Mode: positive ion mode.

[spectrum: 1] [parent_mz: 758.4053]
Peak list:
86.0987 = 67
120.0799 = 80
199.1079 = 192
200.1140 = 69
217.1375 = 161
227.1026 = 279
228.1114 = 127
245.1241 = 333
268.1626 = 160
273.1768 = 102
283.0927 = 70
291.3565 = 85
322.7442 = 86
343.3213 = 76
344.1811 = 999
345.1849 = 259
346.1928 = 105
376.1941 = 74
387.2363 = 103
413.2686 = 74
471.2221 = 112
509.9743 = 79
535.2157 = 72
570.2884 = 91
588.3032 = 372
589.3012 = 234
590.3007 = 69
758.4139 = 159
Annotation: C37H56N7O10+; most likely C37H55N7O10 as [M+H]+. No structure assigned. Class: Carboxylic acids and derivatives. It comes off at 3.9 min.
Annotated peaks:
120.0799 C8H10N+
199.1079 C9H15N2O3+
245.1241 C9H17N4O4+
268.1626 C8H22N5O5+
343.3213 C21H43O3+
535.2157 C23H31N6O9+
758.4139 C37H56N7O10+ precursor
Possible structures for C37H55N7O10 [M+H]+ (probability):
CC(NC(=O)C(N)C(C)C)C(=O)N1CCCC1C(=O)NC(Cc1ccccc1)C(=O)N1CCCC1C(=O)NC(CCC(=O)O)C(=O)NC(C(=O)O)C(C)C (in silico): 22%
none of these: 78%

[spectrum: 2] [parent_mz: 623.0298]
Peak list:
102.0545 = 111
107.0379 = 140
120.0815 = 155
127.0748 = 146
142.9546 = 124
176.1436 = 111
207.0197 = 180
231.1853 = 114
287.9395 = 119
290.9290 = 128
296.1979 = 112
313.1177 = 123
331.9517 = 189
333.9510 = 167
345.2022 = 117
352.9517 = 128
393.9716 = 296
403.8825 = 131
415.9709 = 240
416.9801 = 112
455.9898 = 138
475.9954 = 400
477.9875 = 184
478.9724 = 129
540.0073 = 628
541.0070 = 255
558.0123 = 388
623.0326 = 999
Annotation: Small ions: 120.0815 C8H10N+, 102.0545 C4H8NO2+. It comes off at 4.4 min.

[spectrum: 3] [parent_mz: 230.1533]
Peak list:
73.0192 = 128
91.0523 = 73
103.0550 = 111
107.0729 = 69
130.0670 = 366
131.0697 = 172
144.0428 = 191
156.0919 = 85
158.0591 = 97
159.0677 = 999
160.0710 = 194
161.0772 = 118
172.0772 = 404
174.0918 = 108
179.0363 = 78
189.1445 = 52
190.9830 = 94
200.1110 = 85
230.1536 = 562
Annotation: C15H20NO+; most likely C15H19NO as [M+H]+. No structure assigned. Class: Quinolines and derivatives. A better scan would help confirm this. It comes off at 5.0 min.
Annotated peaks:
103.0550 C8H7+
158.0591 C10H8NO+ (loss of C5H12)
172.0772 C11H10NO+ (loss of C4H10)
174.0918 C11H12NO+ (loss of C4H8)
230.1536 C15H20NO+ precursor
Possible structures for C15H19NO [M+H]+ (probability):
2-hexyl-1H-quinolin-4-one, CCCCCCc1cc(=O)c2ccccc2[nH]1 (in silico): 17%
2-(2,3-dimethylbutyl)quinoline-4-one, CC(C)C(C)Cc1cc(=O)c2ccccc2[nH]1: 6%
none of these: 77%

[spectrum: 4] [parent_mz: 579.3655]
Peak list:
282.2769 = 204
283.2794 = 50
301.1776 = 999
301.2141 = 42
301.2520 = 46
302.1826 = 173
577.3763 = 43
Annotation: Composition C34H52NaO6+; not identified further. A better scan would help confirm this. It comes off at 6.5 min.

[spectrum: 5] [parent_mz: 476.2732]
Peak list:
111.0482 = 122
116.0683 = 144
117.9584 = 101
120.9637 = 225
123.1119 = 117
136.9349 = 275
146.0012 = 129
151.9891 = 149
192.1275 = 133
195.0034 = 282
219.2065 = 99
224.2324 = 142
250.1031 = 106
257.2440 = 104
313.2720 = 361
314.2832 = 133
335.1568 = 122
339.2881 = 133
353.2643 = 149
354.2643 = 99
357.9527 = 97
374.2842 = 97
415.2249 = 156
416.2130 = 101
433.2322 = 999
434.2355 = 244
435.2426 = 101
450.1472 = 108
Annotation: Tentatively the lipid LPE 16:0 (C21H44NO7P, [M+Na]+). It comes off at 6.7 min.
Annotated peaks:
146.0012 C4H5NO3P+
195.0034 C3H9NaO6P+
313.2720 C19H37O3+
335.1568 C13H29NaO6P+
339.2881 C19H40NaO3+
353.2643 C19H38NaO4+
374.2842 C20H41NO3P+
415.2249 C19H37NaO6P+ (loss of C2H7NO)
433.2322 C19H39NaO7P+ (loss of C2H5N)

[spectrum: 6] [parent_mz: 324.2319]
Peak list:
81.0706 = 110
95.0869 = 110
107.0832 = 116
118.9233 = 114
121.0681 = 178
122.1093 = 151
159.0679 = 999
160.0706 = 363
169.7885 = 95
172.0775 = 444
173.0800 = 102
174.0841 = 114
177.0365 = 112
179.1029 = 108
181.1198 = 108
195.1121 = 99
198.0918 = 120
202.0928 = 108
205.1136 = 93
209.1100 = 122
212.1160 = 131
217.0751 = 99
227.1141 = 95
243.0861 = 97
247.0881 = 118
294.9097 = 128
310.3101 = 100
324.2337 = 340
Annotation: Ion formula probably C22H30NO+. Much of the strong signal is not assigned to this ion. It comes off at 6.9 min.

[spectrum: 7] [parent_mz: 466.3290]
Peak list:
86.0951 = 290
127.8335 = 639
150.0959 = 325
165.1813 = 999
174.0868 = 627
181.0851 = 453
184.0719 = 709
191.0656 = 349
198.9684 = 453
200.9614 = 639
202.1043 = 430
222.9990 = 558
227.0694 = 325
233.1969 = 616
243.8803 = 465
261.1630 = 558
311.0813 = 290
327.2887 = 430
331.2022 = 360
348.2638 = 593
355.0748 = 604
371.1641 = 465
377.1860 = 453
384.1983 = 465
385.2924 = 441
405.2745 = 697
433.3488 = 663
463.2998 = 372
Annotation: Ion formula probably C23H49NO6P+. It comes off at 7.0 min.

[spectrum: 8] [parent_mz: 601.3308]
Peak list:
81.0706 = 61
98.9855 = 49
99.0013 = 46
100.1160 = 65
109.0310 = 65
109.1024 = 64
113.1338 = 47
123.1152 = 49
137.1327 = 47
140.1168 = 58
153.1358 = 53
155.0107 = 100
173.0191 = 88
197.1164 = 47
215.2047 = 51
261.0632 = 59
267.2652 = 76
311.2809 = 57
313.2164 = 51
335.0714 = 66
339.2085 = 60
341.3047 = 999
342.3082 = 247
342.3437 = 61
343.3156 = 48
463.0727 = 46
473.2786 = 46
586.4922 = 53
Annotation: Tentatively the lipid LPI 18:0 (C27H53O12P, [M+H]+). It comes off at 7.1 min.
Annotated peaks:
81.0706 C6H9+
98.9855 H4O4P+
109.1024 C8H13+
113.1338 C8H17+
137.1327 C10H17+
155.0107 C3H8O5P+
197.1164 C11H17O3+
335.0714 C9H20O11P+
341.3047 C21H41O3+
473.2786 C24H41O9+

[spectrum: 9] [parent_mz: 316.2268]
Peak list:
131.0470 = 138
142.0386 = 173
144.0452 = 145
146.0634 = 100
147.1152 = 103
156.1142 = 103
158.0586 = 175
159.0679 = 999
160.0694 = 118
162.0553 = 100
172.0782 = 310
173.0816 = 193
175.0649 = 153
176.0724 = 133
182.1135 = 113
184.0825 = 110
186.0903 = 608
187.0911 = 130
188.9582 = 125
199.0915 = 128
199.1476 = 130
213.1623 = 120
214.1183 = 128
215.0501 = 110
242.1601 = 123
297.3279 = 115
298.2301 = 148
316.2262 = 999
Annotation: C20H30NO2+; most likely C20H29NO2 as [M+H]+. No structure assigned. It comes off at 7.1 min.

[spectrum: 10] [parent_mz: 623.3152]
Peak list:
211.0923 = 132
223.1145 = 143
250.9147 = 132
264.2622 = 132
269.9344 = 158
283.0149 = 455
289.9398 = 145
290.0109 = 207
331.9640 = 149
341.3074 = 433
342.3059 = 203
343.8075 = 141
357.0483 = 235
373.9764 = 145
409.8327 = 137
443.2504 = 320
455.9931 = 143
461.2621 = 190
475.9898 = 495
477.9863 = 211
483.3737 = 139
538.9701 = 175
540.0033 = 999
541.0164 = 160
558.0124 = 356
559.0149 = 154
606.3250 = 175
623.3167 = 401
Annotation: Ion formula probably C27H53NaO12P+. This ion alone may not settle the call. It comes off at 7.1 min.

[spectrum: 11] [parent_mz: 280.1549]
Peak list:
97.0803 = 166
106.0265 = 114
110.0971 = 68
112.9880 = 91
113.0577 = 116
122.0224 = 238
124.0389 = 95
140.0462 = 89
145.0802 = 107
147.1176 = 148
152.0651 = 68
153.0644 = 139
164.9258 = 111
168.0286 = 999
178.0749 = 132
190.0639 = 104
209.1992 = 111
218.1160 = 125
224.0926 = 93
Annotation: Ion formula probably C15H22NO4+. It comes off at 7.2 min.
Annotated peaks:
110.0971 C7H12N+
112.9880 C4HO4+
122.0224 C6H4NO2+
124.0389 C6H6NO2+
147.1176 C11H15+
168.0286 C7H6NO4+
218.1160 C13H16NO2+ (loss of C2H6O2)
224.0926 C11H14NO4+ (loss of C4H8)

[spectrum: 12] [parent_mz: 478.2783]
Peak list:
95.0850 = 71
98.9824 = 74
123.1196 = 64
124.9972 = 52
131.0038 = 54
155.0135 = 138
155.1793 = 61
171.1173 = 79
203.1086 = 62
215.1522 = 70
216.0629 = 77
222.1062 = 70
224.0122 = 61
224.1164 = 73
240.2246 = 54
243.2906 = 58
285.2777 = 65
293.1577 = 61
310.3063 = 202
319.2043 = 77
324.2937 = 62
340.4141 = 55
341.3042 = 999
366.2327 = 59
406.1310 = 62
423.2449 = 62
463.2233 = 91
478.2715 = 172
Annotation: Small ions: 171.1173 C13H15+, 155.1793 C11H23+. It comes off at 7.3 min.

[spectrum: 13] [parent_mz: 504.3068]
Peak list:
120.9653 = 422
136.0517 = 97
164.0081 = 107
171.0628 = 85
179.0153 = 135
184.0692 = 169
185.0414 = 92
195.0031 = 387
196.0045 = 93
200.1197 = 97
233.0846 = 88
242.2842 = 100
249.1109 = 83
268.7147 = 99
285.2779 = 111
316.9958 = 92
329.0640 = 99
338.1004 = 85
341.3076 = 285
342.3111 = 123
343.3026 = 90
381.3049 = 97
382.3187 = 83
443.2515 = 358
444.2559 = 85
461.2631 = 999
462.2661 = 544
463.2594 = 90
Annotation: Likely the lipid LPE 18:0 (C23H48NO7P, [M+Na]+). It comes off at 7.4 min.
Annotated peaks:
164.0081 C2H8NNaO4P+
171.0628 C6H12NaO4+
195.0031 C3H9NaO6P+
242.2842 C16H36N+
285.2779 C18H37O2+
341.3076 C21H41O3+
443.2515 C21H41NaO6P+ (loss of C2H7NO)
461.2631 C21H43NaO7P+ (loss of C2H5N)

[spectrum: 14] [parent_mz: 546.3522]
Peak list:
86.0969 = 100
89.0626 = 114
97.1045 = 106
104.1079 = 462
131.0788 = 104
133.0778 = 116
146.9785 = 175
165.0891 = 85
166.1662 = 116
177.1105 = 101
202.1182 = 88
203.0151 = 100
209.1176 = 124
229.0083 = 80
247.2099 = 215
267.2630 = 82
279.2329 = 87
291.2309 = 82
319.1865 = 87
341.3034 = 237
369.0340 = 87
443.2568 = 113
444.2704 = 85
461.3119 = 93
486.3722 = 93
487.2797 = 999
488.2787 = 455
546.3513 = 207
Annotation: Likely the lipid LPC 18:0 (C26H54NO7P, [M+Na]+). It comes off at 7.4 min.
Annotated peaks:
86.0969 C5H12N+
104.1079 C5H14NO+
165.0891 C8H14NaO2+
209.1176 C12H17O3+
279.2329 C18H31O2+
341.3034 C21H41O3+
487.2797 C23H45NaO7P+ (loss of C3H9N)
488.2787 C22H44NNaO7P+ (loss of C4H10)
546.3513 C26H54NNaO7P+ precursor

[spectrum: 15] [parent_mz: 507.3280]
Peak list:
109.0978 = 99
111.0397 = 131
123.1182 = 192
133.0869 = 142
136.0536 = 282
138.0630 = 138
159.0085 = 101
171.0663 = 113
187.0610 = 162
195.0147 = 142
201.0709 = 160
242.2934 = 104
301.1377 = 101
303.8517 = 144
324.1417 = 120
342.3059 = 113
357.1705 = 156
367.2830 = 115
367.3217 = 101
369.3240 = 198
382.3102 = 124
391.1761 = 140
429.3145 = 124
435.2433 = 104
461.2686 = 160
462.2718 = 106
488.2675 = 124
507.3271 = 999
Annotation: Mass differences fit C2H7N to 462.2718. Small ions: 123.1182 C9H15+. It comes off at 7.4 min.

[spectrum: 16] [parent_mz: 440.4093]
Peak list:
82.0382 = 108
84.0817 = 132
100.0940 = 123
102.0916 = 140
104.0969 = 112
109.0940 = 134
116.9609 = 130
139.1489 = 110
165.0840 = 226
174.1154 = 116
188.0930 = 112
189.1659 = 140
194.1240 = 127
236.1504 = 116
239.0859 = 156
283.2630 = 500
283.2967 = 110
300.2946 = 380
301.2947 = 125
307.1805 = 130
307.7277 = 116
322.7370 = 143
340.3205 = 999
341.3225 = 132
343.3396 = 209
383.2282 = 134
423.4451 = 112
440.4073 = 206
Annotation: Ion formula probably C27H54NO3+. Much of the strong signal is not assigned to this ion. It comes off at 7.7 min.

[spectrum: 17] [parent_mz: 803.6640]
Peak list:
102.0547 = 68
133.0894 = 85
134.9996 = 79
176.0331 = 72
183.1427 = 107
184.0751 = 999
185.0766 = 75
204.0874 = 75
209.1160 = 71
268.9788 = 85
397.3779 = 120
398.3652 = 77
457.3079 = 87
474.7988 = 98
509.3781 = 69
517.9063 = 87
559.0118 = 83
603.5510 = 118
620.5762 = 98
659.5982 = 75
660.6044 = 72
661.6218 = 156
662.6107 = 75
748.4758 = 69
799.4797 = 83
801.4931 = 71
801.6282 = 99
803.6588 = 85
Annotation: Ion formula probably C45H92N2O7P+. It comes off at 7.8 min.
Annotated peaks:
102.0547 C4H8NO2+
184.0751 C12H10NO+
209.1160 C12H17O3+
397.3779 C24H49N2O2+
398.3652 C24H48NO3+
660.6044 C39H83NO4P+
662.6107 C42H80NO4+
803.6588 C45H92N2O7P+ precursor

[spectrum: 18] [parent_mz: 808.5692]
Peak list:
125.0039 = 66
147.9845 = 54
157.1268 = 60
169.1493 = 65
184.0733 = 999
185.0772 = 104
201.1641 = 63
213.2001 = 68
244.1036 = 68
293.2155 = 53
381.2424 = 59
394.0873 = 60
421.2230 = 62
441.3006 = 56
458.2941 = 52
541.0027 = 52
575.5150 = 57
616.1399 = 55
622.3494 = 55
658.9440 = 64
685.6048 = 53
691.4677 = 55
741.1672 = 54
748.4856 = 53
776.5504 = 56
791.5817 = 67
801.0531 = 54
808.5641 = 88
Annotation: [M+H]+ of C42H82NO11P; a weak lead is CCCCCCCCCCCCCCCC(=O)OCC(COP(=O)([O-])OCC[N+](C)(C)C)OC(=O)CCCCCCCC1OOC(CCCCCCCC)O1 or something close to it. Class: Glycerophospholipids. It comes off at 7.8 min.
Annotated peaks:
184.0733 C5H15NO4P+
201.1641 C15H21+
244.1036 C7H18NO8+
691.4677 C40H68O7P+
776.5504 C41H79NO10P+ (loss of CH4O)
808.5641 C42H83NO11P+ precursor
Possible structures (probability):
CCCCCCCCCCCCCCCC(=O)OCC(COP(=O)([O-])OCC[N+](C)(C)C)OC(=O)CCCCCCCC1OOC(CCCCCCCC)O1 as [M+H]+: 51%
CCCCCCCCCCCCCCCC(=O)OCC(COP(=O)(O)OCC[N+](C)(C)C)OC(=O)CCCCCCCC1OOOC1CCCCCCCC as [M]+: 3%
none of these: 46%

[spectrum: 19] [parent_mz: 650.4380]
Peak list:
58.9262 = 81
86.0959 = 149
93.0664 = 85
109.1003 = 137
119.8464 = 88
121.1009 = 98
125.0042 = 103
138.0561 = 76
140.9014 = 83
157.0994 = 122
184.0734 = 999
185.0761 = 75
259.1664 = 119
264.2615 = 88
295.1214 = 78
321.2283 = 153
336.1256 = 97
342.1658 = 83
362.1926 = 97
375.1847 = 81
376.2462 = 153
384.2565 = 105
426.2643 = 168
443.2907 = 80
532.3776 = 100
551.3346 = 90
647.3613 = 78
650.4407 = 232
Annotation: C33H65NO9P+; most likely C33H64NO9P as [M+H]+. No structure assigned. Class: Glycerophospholipids. It comes off at 7.9 min.
Annotated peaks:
86.0959 C5H12N+
109.1003 C8H13+
121.1009 C9H13+
138.0561 C7H8NO2+
184.0734 C5H15NO4P+
321.2283 C16H33O6+
342.1658 C13H29NO7P+
362.1926 C13H33NO8P+
426.2643 C19H41NO7P+
443.2907 C24H44O5P+
532.3776 C28H55NO6P+
551.3346 C27H52O9P+ (loss of C6H13N)
650.4407 C33H65NO9P+ precursor

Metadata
Species named by the depositors: Homo sapiens
Mass spectrometer: maXis
Preparation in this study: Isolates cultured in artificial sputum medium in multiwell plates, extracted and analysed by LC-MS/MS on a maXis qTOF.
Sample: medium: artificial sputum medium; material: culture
Data set: CF Strains ASM Media
Keywords: Cystic Fibrosis, isolates, pathogen
